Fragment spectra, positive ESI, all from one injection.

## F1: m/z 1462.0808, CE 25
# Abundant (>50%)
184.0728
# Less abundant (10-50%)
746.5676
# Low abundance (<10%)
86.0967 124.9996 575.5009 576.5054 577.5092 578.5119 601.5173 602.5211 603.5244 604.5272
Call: Probably PC 31:0, C39H78NO8P, as [2M+Na]+. This ion alone may not settle the call. RT 9.2 min.

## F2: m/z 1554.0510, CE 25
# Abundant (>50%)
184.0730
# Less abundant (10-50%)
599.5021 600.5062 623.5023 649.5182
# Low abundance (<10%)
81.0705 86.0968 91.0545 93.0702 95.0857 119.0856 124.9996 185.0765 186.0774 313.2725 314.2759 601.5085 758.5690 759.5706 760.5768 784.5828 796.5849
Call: The ion is C86H152N2NaO16P2+. This ion alone may not settle the call. Some main peaks are unassigned, so the spectrum may be mixed. RT 8.9 min.

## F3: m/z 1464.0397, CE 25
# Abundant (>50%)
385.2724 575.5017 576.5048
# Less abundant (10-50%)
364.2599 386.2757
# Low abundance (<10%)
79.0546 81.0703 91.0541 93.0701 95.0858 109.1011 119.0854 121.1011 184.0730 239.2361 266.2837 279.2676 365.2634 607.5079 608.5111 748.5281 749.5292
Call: By mass alone: 95.0858 C7H11+, 81.0703 C6H9+. No formula scored well. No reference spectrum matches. RT 9.2 min.

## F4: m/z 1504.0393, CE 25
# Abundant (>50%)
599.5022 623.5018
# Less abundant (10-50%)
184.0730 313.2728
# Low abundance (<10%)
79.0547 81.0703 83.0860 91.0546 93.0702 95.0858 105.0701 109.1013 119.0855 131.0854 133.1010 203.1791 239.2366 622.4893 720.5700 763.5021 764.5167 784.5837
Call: Tentative composition C84H149N2O16P2+. This ion alone may not settle the call. Some main peaks are unassigned, so the spectrum may be mixed. RT 9.0 min.

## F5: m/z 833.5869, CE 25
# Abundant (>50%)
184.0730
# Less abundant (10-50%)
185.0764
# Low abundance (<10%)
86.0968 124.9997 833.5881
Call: Lipid PC 40:7 (C48H82NO8P, [M+H]+); chains and positions are not fixed. What was isolated is the M+1 isotope of that ion. RT 9.1 min.

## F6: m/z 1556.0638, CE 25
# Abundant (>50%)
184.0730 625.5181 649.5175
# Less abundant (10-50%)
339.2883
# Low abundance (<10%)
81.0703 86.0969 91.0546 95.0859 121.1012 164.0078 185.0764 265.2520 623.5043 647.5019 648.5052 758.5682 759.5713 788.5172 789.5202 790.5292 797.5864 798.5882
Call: The ion is C88H153N2O16P2+. This ion alone may not settle the call. Some main peaks are unassigned, so the spectrum may be mixed. RT 9.1 min.

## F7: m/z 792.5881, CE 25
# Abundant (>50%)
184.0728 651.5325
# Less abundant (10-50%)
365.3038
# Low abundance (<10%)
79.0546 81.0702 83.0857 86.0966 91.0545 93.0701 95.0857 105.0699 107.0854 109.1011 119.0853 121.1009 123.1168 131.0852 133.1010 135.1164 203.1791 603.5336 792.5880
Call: Tentatively the lipid PC O-38:6 (C46H82NO7P, [M+H]+). The spectrum may be mixed. RT 9.2 min.
Peak assignments: 81.0702 = C6H9+ | 86.0966 = C5H12N+ | 95.0857 = C7H11+ | 109.1011 = C8H13+ | 184.0728 = C5H15NO4P+ | 603.5336 = C39H71O4+ | 651.5325 = C36H76O7P+ | 792.5880 = precursor

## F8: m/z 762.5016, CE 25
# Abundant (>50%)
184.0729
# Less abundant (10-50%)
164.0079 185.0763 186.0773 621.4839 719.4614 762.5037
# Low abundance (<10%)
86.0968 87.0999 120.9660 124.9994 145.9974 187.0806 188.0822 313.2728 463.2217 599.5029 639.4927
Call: Tentative composition C41H74NNaO8P+. The spectrum may be mixed. RT 9.0 min.
Peak assignments: 86.0968 = C5H12N+ | 164.0079 = C2H8NNaO4P+ | 186.0773 = C8H12NO4+ | 621.4839 = C39H66NaO4+ | 719.4614 = C39H69NaO8P+ (C2H5N lost) | 762.5037 = precursor

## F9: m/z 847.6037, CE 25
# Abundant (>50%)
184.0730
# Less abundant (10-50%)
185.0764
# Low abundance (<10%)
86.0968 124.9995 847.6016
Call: Tentative composition C49H85NO8P+. RT 9.0 min.

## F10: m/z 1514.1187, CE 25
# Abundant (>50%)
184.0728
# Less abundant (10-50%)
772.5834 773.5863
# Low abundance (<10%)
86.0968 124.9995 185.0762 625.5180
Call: Probably PC 33:1, C41H80NO8P, as [2M+Na]+. This ion alone may not settle the call. RT 9.4 min.

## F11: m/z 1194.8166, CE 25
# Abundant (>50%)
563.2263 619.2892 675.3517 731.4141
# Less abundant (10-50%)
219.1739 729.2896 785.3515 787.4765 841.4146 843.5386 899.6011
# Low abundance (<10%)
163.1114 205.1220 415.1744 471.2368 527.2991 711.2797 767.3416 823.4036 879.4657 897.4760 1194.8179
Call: Tentative composition C73H112NO12+. RT 9.0 min.
Peak assignments: 219.1739 = C15H23O+ | 415.1744 = C23H27O7+ | 675.3517 = C40H51O9+ | 729.2896 = C41H45O12+ | 731.4141 = C44H59O9+ | 785.3515 = C45H53O12+ | 787.4765 = C48H67O9+ | 841.4146 = C49H61O12+ | 843.5386 = C52H75O9+ | 899.6011 = C56H83O9+ | 1194.8179 = precursor

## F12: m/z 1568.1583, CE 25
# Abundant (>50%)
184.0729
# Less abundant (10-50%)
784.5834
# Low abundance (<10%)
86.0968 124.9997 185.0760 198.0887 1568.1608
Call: Probably PC 36:3, C44H82NO8P, as [2M+H]+. This ion alone may not settle the call. RT 9.1 min.
Peak assignments: 86.0968 = C5H12N+ | 184.0729 = C5H15NO4P+ | 1568.1608 = precursor

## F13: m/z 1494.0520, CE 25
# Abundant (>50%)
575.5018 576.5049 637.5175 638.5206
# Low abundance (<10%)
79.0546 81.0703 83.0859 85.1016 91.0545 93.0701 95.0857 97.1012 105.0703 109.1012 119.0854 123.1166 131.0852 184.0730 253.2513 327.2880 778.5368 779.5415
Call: By mass alone: 95.0857 C7H11+, 81.0703 C6H9+. No formula scored well. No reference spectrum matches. RT 9.2 min.

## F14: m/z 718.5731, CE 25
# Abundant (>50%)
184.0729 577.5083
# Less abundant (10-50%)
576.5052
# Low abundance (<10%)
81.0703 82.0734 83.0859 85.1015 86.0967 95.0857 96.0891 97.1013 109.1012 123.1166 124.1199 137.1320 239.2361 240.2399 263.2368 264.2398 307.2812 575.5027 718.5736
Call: C40H81NO7P+; most likely C40H80NO7P as [M+H]+. No structure assigned. Likely class: Glycerophospholipids. This scan alone may not settle the call. The spectrum may be mixed. RT 9.3 min.
Peak assignments: 81.0703 = C6H9+ | 95.0857 = C7H11+ | 184.0729 = C5H15NO4P+ | 575.5027 = C37H67O4+ | 577.5083 = C36H67NO4+• | 718.5736 = precursor

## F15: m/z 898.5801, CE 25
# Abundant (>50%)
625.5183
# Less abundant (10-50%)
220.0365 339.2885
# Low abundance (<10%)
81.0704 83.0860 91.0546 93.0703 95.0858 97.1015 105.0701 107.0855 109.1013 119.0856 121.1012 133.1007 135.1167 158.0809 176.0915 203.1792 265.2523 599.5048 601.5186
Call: By mass alone: 95.0858 C7H11+, 81.0704 C6H9+. No formula scored well. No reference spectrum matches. RT 8.9 min.

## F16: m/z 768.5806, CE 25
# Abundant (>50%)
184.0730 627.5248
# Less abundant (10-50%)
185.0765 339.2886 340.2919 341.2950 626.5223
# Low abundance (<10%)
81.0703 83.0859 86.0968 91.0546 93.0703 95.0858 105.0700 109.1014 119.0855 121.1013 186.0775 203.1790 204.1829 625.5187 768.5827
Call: Tentative composition C44H81NO7P+. What was isolated is the M+2 isotope of that ion. The spectrum may be mixed. RT 9.1 min.

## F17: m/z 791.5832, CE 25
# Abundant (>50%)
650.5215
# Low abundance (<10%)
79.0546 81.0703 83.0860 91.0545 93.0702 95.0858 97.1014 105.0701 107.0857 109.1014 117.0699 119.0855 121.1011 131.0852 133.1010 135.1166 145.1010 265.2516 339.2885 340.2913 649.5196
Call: By mass alone: 95.0858 C7H11+, 81.0703 C6H9+. No formula scored well. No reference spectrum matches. RT 8.8 min.

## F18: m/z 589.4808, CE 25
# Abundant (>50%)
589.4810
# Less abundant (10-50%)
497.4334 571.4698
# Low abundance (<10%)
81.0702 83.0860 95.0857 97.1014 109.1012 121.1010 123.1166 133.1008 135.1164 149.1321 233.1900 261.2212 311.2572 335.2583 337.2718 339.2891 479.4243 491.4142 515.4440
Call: The ion is C37H65O5+. RT 9.2 min.
Peak assignments: 81.0702 = C6H9+ | 83.0860 = C6H11+ | 95.0857 = C7H11+ | 97.1014 = C7H13+ | 109.1012 = C8H13+ | 121.1010 = C9H13+ | 123.1166 = C9H15+ | 133.1008 = C10H13+ | 135.1164 = C10H15+ | 149.1321 = C11H17+ | 233.1900 = C16H25O+ | 261.2212 = C18H29O+ | 311.2572 = C19H35O3+ | 335.2583 = C21H35O3+ | 339.2891 = C21H39O3+ | 479.4243 = C34H55O+ | 589.4810 = precursor

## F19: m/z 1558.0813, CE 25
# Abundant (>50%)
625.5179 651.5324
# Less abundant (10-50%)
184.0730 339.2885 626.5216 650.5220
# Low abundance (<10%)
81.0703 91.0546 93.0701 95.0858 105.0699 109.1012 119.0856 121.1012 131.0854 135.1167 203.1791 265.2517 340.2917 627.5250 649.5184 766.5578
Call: Tentative composition C86H156N2NaO16P2+. This ion alone may not settle the call. Some main peaks are unassigned, so the spectrum may be mixed. RT 9.1 min.

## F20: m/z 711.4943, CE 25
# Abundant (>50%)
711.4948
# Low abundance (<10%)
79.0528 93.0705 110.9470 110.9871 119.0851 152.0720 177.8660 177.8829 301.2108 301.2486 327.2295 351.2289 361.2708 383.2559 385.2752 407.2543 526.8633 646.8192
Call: Tentative composition C45H68NaO5+. This ion alone may not settle the call. RT 9.3 min.
Peak assignments: 93.0705 = C7H9+ | 119.0851 = C9H11+ | 327.2295 = C20H32NaO2+ | 351.2289 = C22H32NaO2+ | 361.2708 = C21H38NaO3+ | 383.2559 = C23H36NaO3+ | 385.2752 = C25H37O3+ | 711.4948 = precursor

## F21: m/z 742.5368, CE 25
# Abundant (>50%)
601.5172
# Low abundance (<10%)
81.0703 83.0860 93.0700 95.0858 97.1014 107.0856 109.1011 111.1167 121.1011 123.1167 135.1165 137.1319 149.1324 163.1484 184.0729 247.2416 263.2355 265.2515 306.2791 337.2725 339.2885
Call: The ion is C41H77NO8P+. RT 9.3 min.

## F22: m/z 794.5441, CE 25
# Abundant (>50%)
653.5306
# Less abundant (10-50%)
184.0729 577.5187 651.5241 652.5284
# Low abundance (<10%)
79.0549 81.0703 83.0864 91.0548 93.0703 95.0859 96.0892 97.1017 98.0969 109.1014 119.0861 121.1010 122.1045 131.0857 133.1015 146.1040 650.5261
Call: By mass alone: 98.0969 C6H12N+, 95.0859 C7H11+, 91.0548 C7H7+, 81.0703 C6H9+. No formula scored well. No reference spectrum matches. RT 8.8 min.

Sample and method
Organism: Mus musculus
Instrument: Thermo Q Exactive Plus Orbitrap
Study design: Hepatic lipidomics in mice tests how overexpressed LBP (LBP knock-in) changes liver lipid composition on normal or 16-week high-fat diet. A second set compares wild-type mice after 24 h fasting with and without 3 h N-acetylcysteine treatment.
Material: liver
Treatment: 24 h fasting, no NAC
Method: positive mode, reversed phase C18
Genotype: wild type
Sample: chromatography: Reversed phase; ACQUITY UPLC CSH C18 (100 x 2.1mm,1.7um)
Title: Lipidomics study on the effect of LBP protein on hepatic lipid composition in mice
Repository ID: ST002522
